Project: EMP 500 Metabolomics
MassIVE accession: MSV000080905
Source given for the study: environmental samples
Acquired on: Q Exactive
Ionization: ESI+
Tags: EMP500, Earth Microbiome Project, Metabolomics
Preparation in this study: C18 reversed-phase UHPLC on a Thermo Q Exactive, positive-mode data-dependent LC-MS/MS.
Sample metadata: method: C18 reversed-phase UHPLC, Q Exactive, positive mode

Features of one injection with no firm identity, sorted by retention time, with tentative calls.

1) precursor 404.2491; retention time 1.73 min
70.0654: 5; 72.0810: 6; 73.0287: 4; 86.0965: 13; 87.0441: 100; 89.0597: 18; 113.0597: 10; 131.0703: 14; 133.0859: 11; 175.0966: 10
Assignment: Best ion formula, uncertain: C16H38NO10+. Another ion of the same compound would help confirm this. Estimated probability 0.89.

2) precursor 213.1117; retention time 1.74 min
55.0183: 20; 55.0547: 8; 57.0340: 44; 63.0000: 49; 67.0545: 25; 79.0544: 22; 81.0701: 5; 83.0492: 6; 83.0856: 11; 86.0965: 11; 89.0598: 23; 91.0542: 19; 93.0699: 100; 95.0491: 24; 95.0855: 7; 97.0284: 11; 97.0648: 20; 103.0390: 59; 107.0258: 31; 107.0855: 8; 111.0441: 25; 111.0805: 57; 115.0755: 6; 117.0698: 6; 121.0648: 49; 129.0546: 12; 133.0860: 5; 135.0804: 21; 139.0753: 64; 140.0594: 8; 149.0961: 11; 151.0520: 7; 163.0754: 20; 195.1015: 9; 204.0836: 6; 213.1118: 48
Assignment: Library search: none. No confident formula. Neutral losses: CH2O2 + H2O to 149.0961, C6H10O4 to 67.0545. By mass alone: 121.0648 C8H9O+, 111.0805 C7H11O+, 103.0390 C4H7O3+, 93.0699 C7H9+, 57.0340 C3H5O+.

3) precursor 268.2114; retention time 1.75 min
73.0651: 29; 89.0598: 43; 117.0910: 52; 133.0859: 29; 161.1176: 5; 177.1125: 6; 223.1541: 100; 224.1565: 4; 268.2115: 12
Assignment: Peaks explained: 223.1541 C10H23O5+, 117.0910 C6H13O2+. Likely formula C12H26O5 ([M+NH4]+, ion C12H30NO5+). Likely class: Organooxygen compounds. Estimated probability 0.86.
Candidates for C12H26O5 [M+NH4]+, with the chance of each: 10% 3,6,9,12,15-Pentaoxaheptadecane, CCOCCOCCOCCOCCOCC; 90% something else

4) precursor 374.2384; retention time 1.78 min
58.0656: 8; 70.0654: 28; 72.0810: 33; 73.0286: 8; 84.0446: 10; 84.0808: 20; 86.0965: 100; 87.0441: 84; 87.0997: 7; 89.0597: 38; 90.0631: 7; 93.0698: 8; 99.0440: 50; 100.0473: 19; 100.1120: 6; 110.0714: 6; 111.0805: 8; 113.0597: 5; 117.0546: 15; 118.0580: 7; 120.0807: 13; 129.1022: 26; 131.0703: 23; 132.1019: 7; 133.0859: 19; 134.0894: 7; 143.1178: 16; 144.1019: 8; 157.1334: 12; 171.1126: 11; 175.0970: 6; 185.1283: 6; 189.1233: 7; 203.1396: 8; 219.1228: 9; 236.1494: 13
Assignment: Best ion formula, uncertain: C15H36NO9+. This scan alone may not settle the call. Estimated probability 0.70.

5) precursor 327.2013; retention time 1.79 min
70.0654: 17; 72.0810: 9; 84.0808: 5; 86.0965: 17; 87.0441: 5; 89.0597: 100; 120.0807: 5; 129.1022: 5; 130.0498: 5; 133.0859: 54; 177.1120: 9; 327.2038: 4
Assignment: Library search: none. Tentative formulas, best first: C15H27N4O4+ 0.09. By mass alone: 89.0597 C4H9O2+, 87.0441 C4H7O2+, 86.0965 C5H12N+, 72.0810 C4H10N+, 70.0654 C4H8N+.

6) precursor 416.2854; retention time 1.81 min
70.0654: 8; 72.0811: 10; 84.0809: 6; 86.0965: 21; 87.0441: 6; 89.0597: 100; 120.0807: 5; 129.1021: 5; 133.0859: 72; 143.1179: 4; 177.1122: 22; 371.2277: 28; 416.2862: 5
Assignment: Best ion formula, uncertain: C18H42NO9+. Likely class: Organooxygen compounds. Estimated probability 0.84.

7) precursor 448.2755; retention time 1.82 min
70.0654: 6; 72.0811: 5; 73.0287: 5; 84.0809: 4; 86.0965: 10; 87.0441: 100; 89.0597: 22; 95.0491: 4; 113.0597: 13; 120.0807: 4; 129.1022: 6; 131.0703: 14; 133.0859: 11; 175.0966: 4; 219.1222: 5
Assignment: Best ion formula, uncertain: C18H42NO11+. Estimated probability 0.66.

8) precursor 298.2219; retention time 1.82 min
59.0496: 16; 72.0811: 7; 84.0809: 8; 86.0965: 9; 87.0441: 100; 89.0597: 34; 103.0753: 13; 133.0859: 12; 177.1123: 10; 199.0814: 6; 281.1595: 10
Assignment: Likely formula C13H28O6 ([M+NH4]+, ion C13H32NO6+). Estimated probability 0.88.
